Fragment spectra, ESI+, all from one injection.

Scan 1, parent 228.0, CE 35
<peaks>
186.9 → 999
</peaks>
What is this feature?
Reads as inorganic or metal-containing ion. (p = 0.65) The spectrum may be mixed. Elutes at 26.8 min.

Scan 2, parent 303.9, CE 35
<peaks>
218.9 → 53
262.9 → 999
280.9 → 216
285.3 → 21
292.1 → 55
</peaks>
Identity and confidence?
Reads as inorganic or metal-containing ion. (p = 0.65). Elutes at 26.8 min.

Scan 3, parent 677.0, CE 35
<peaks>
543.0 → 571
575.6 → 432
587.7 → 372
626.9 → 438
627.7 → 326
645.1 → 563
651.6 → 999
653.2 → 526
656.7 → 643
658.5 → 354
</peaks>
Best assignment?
Reads as inorganic or metal-containing ion. (p = 0.65). Elutes at 29.3 min.

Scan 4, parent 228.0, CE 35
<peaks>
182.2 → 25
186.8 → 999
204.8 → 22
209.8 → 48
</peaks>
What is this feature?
Reads as inorganic or metal-containing ion. (p = 0.65). Elutes at 29.5 min.

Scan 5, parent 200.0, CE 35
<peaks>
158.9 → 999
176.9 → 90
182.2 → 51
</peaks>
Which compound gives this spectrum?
Reads as inorganic or metal-containing ion. (p = 0.65). Elutes at 46.6 min.

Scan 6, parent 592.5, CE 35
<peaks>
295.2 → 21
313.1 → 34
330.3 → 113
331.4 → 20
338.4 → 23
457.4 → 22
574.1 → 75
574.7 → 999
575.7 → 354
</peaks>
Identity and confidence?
Reads as inorganic or metal-containing ion. This scan alone may not settle the call. (p = 0.78). Elutes at 101.1 min.

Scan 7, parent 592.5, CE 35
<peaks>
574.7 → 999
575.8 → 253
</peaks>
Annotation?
Reads as inorganic or metal-containing ion. (p = 0.65). Elutes at 101.1 min.

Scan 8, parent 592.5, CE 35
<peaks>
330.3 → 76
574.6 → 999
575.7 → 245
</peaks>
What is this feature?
Reads as inorganic or metal-containing ion. (p = 0.65). Elutes at 101.2 min.

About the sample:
Listed for the study as a whole: food metagenome, blank sample
Instrument: LTQ-FT (Thermo Fisher Scientific)
Sample: organism: food metagenome; food: Pork sausage Vienna
Study: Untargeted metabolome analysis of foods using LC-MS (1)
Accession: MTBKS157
